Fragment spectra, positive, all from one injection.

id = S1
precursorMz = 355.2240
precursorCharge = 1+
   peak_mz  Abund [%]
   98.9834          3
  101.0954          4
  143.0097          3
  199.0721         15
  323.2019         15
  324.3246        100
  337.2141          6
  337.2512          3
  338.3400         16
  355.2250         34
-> Best ion formula, uncertain: C23H31O3+. It comes off at 9.5 min.

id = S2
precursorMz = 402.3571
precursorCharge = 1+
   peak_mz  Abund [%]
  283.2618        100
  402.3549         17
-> Best ion formula, uncertain: C23H48NO4+. (p = 0.86). It comes off at 9.2 min.
Assigned peaks: 283.2618: C18H35O2+ | 402.3549: precursor

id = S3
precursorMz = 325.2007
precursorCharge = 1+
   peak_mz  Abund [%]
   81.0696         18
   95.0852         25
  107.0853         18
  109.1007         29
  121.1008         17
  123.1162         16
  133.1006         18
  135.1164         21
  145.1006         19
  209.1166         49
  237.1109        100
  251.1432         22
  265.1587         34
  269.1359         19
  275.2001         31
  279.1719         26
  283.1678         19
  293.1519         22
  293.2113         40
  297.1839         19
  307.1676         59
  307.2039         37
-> Best ion formula, uncertain: C18H29O5+. (p = 0.51). It comes off at 9.1 min.
Assigned peaks: 81.0696: C6H9+ | 95.0852: C7H11+ | 107.0853: C8H11+ | 109.1007: C8H13+ | 121.1008: C9H13+ | 123.1162: C9H15+ | 133.1006: C10H13+ | 135.1164: C10H15+ | 145.1006: C11H13+ | 209.1166: C12H17O3+ | 237.1109: C13H17O4+ loss of C5H12O

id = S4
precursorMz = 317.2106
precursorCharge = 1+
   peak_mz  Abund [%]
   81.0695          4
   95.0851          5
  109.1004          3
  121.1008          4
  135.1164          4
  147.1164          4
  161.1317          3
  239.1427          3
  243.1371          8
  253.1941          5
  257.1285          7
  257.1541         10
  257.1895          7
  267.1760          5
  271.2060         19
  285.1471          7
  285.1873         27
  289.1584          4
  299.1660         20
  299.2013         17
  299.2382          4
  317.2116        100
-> Neutral losses: C2H4O2 to 257.1895, CH2O2 + H2O to 253.1941. Low-mass fragments fit 161.1317 C12H17+, 147.1164 C11H15+, 135.1164 C10H15+, 121.1008 C9H13+, 109.1004 C8H13+, 95.0851 C7H11+, 81.0695 C6H9+. It comes off at 8.9 min.

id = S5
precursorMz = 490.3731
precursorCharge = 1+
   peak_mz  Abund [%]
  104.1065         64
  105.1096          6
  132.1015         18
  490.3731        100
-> [M+H]+ of C26H51NO7; probably LDGCC 16:0, CCCCCCCCCCCCCCCC(=O)OCC(O)COC(OCC[N+](C)(C)C)C(=O)[O-] or a near isomer. (p = 0.84). It comes off at 9.2 min.
Assigned peaks: 104.1065: C5H14NO+ | 132.1015: C6H14NO2+ | 490.3731: precursor
Structure candidates for C26H51NO7 [M+H]+, most likely first: LDGCC 16:0, CCCCCCCCCCCCCCCC(=O)OCC(O)COC(OCC[N+](C)(C)C)C(=O)[O-], p=0.84 | other, p=0.16

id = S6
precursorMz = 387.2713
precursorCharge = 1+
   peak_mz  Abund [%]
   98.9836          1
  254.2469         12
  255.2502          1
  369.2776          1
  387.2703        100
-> Composition C19H40NaO6+; not identified further. Another ion of the same compound would help confirm this. It comes off at 8.8 min.

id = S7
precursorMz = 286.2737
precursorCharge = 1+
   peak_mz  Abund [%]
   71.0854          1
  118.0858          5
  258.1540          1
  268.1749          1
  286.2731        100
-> Ion C17H36NO2+, likely [M+H]+ of C17H35NO2; structure open. (p = 0.73). It comes off at 8.6 min.
Assigned peaks: 71.0854: C5H11+ | 118.0858: C5H12NO2+ | 286.2731: precursor

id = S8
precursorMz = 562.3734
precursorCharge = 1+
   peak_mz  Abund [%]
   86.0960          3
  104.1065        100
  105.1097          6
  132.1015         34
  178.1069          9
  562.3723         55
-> [M+H]+ of C32H51NO7; a weak lead is LDGCC 22:6, CCC=CCC=CCC=CCC=CCC=CCC=CCCC(=O)OCC(O)COC(OCC[N+](C)(C)C)C(=O)[O-] or something close to it. (p = 0.66). It comes off at 8.9 min.
Assigned peaks: 104.1065: C5H14NO+ | 132.1015: C6H14NO2+ | 178.1069: C7H16NO4+ | 562.3723: precursor
Structure candidates for C32H51NO7 [M+H]+, most likely first: LDGCC 22:6, CCC=CCC=CCC=CCC=CCC=CCC=CCCC(=O)OCC(O)COC(OCC[N+](C)(C)C)C(=O)[O-], p=0.66 | CCC=CCC=CCC=CCC=CCC=CCC=CCCC(=O)OC(CO)COC(OCC[N+](C)(C)C)C(=O)[O-] (in silico), p=0.03 | other, p=0.31

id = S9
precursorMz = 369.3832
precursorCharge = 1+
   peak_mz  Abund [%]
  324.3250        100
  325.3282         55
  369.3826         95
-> [M+H]+ of C23H48N2O; a weak lead is Stearamidopropyl dimethylamine, CCCCCCCCCCCCCCCCCC(=O)NCCCN(C)C or something close to it. Likely class: Fatty Acyls. (p = 0.69). It comes off at 9.5 min.
Assigned peaks: 324.3250: C21H42NO+ loss of C2H7N | 369.3826: precursor
Structure candidates for C23H48N2O [M+H]+, most likely first: Stearamidopropyl dimethylamine, CCCCCCCCCCCCCCCCCC(=O)NCCCN(C)C, p=0.69 | N-[3-(dimethylamino)propyl]-16-methylheptadecanamide, CC(C)CCCCCCCCCCCCCCC(=O)NCCCN(C)C, p=0.05 | other, p=0.26

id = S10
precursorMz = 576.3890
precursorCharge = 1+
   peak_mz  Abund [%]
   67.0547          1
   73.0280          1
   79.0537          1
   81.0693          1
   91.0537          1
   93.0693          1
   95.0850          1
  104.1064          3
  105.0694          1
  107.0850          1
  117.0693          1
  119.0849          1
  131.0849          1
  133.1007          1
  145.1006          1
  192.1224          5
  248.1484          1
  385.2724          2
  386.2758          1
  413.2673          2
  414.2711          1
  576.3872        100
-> Best ion formula, uncertain: C33H54NO7+. (p = 0.82). It comes off at 9.2 min.
Assigned peaks: 67.0547: C5H7+ | 73.0280: C3H5O2+ | 79.0537: C6H7+ | 81.0693: C6H9+ | 91.0537: C7H7+ | 93.0693: C7H9+ | 95.0850: C7H11+ | 104.1064: C5H14NO+ | 105.0694: C8H9+ | 107.0850: C8H11+ | 117.0693: C9H9+ | 119.0849: C9H11+ | 131.0849: C10H11+ | 133.1007: C10H13+ | 145.1006: C11H13+ | 192.1224: C8H18NO4+ | 248.1484: C11H22NO5+ | 385.2724: C25H37O3+ | 413.2673: C26H37O4+ | 576.3872: precursor

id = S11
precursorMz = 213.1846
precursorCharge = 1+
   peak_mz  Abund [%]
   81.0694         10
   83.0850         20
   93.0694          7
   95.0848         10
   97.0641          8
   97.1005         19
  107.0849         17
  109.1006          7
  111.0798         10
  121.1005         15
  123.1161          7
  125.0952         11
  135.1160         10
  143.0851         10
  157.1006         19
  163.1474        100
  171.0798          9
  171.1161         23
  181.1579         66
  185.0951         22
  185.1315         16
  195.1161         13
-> A weak lead: FA 12:1 methyl ester, C13H24O2, [M+H]+. (p = 0.58). It comes off at 8.7 min.
Assigned peaks: 81.0694: C6H9+ | 83.0850: C6H11+ | 93.0694: C7H9+ | 95.0848: C7H11+ | 97.0641: C6H9O+ | 97.1005: C7H13+ | 107.0849: C8H11+ | 109.1006: C8H13+ | 111.0798: C7H11O+ | 123.1161: C9H15+ loss of C4H10O2 | 125.0952: C8H13O+ loss of C5H12O | 135.1160: C10H15+ loss of C3H10O2 | 163.1474: C12H19+ loss of CH6O2 | 181.1579: C12H21O+ loss of CH4O

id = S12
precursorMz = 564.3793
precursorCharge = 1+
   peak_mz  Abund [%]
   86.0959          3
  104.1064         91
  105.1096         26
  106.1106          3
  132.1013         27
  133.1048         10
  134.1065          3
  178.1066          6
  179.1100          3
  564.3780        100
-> [M+H]+ of C32H51NO7; a weak lead is LDGCC 22:6, CCC=CCC=CCC=CCC=CCC=CCC=CCCC(=O)OCC(O)COC(OCC[N+](C)(C)C)C(=O)[O-] or something close to it. What was isolated is the M+2 isotope of that ion. (p = 0.52). It comes off at 9.0 min.

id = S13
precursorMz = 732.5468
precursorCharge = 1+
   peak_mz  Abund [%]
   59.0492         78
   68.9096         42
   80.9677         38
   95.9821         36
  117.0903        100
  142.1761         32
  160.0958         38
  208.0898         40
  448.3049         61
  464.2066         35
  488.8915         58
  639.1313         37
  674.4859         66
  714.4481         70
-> Best ion formula, uncertain: C36H78NO13+. A better scan would help confirm this. It comes off at 9.0 min.

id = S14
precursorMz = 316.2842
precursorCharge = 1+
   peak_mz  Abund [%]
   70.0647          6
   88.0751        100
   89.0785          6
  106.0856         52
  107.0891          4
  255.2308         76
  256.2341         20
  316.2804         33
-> [M+H]+ of C18H37NO3; probably N,N-bis(2-hydroxyethyl)tetradecanamide, CCCCCCCCCCCCCC(=O)N(CCO)CCO or a near isomer. Likely class: Fatty Acyls. (p = 0.72). It comes off at 9.4 min.
Assigned peaks: 70.0647: C4H8N+ | 88.0751: C4H10NO+ | 106.0856: C4H12NO2+ | 255.2308: C16H31O2+ loss of C2H7NO | 316.2804: precursor
Structure candidates for C18H37NO3 [M+H]+, most likely first: N,N-bis(2-hydroxyethyl)tetradecanamide, CCCCCCCCCCCCCC(=O)N(CCO)CCO, p=0.72 | other, p=0.28

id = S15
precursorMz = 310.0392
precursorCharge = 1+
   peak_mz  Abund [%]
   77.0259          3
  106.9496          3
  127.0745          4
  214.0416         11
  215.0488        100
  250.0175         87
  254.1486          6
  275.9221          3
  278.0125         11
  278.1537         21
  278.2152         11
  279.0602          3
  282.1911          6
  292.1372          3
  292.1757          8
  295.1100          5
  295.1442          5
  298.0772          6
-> [M+H]+ of C15H13Cl2NO2; best candidate, uncertain: methyl 2-[2-(2,6-dichloroanilino)phenyl]acetate, COC(=O)Cc1ccccc1Nc1c(Cl)cccc1Cl. Likely class: Benzene and substituted derivatives. (p = 0.63). It comes off at 9.5 min.
Assigned peaks: 214.0416: C13H9ClN+ loss of C2H5ClO2 | 215.0488: C13H10ClN+• | 250.0175: C13H10Cl2N+ loss of C2H4O2 | 278.0125: C14H10Cl2NO+ loss of CH4O
Structure candidates for C15H13Cl2NO2 [M+H]+, most likely first: methyl 2-[2-(2,6-dichloroanilino)phenyl]acetate, COC(=O)Cc1ccccc1Nc1c(Cl)cccc1Cl, p=0.63 | other, p=0.37

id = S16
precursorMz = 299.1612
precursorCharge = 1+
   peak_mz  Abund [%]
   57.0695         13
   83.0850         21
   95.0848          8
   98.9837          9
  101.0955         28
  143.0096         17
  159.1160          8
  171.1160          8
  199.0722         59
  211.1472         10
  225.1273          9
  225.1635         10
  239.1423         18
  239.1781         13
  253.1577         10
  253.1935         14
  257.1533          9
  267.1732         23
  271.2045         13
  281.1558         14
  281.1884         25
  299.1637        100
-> Composition C12H28O6P+; not identified further. A better scan would help confirm this. It comes off at 9.6 min.

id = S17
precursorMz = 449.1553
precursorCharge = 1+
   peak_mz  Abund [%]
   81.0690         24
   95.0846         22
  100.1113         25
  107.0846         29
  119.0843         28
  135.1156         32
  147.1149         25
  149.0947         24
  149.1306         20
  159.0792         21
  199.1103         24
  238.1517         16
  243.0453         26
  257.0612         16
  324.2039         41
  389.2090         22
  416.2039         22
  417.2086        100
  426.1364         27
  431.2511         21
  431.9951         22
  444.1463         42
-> Low-mass fragments fit 107.0846 C8H11+, 100.1113 C6H14N+, 95.0846 C7H11+. It comes off at 9.0 min.

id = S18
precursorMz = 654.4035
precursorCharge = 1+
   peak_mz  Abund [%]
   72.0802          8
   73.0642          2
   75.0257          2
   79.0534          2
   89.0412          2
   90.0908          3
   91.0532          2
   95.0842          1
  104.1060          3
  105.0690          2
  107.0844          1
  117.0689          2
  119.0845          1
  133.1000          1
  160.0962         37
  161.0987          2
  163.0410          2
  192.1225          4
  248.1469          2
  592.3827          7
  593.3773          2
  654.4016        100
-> Best ion formula, uncertain: C29H61NNaO13+. Another ion of the same compound would help confirm this. (p = 0.58). It comes off at 9.1 min.
Assigned peaks: 72.0802: C4H10N+ | 73.0642: C4H9O+ | 79.0534: C6H7+ | 90.0908: C4H12NO+ | 91.0532: C7H7+ | 104.1060: C5H14NO+ | 105.0690: C8H9+ | 117.0689: C9H9+ | 160.0962: C7H14NO3+ | 192.1225: C8H18NO4+ | 654.4016: precursor

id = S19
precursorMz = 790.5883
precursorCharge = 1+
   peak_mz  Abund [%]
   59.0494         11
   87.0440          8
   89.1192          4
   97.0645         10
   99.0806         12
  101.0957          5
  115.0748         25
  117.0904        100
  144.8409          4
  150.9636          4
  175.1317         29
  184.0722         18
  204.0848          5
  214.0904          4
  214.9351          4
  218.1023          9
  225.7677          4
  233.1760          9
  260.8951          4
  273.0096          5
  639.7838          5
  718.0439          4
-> [M+NH4]+ of C39H80O14, probably CC(O)COC(C)COC(C)COC(C)COC(C)COC(C)COC(C)COC(C)COC(C)COC(C)COC(C)COC(C)COC(C)CO. Likely class: Organooxygen compounds. (p = 0.73). It comes off at 9.4 min.
Assigned peaks: 59.0494: C3H7O+ | 87.0440: C4H7O2+ | 97.0645: C6H9O+ | 99.0806: C6H11O+ | 101.0957: C6H13O+ | 115.0748: C6H11O2+ | 117.0904: C6H13O2+ | 175.1317: C9H19O3+ | 184.0722: C9H12O4+• | 204.0848: C8H14NO5+ | 214.0904: C6H16NO7+
Structure candidates for C39H80O14 [M+NH4]+, most likely first: CC(O)COC(C)COC(C)COC(C)COC(C)COC(C)COC(C)COC(C)COC(C)COC(C)COC(C)COC(C)COC(C)CO, p=0.73 | other, p=0.27

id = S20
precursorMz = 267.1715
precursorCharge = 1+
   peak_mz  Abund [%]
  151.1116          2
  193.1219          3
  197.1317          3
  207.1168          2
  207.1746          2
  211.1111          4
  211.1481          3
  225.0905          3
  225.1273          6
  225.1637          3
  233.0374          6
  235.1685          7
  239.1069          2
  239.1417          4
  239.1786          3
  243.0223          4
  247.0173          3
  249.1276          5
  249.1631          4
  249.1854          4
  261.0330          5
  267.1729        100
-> No annotation. It comes off at 9.2 min.

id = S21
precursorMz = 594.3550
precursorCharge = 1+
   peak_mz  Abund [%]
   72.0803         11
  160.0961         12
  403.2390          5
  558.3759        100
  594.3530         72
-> Neutral losses: HCl to 558.3759. Low-mass fragments fit 160.0961 C7H14NO3+, 72.0803 C4H10N+. It comes off at 9.5 min.

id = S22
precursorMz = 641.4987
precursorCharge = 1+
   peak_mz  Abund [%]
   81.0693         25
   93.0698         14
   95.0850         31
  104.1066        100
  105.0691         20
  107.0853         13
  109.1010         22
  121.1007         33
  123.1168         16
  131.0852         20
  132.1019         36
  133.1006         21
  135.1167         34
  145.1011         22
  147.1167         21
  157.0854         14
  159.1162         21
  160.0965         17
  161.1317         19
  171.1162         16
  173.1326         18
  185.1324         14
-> Ion C37H69O8+, likely [M+H]+ of C37H68O8; structure open. A better scan would help confirm this. (p = 0.77). It comes off at 8.9 min.
Assigned peaks: 81.0693: C6H9+ | 93.0698: C7H9+ | 95.0850: C7H11+ | 105.0691: C8H9+ | 107.0853: C8H11+ | 109.1010: C8H13+ | 121.1007: C9H13+ | 123.1168: C9H15+ | 131.0852: C10H11+ | 133.1006: C10H13+ | 135.1167: C10H15+ | 145.1011: C11H13+ | 147.1167: C11H15+ | 157.0854: C8H13O3+ | 159.1162: C12H15+ | 161.1317: C12H17+ | 171.1162: C13H15+ | 173.1326: C13H17+ | 185.1324: C14H17+

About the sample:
Source given for the study: environmental samples
Mass spectrometer: LTQ Orbitrap Elite
Material: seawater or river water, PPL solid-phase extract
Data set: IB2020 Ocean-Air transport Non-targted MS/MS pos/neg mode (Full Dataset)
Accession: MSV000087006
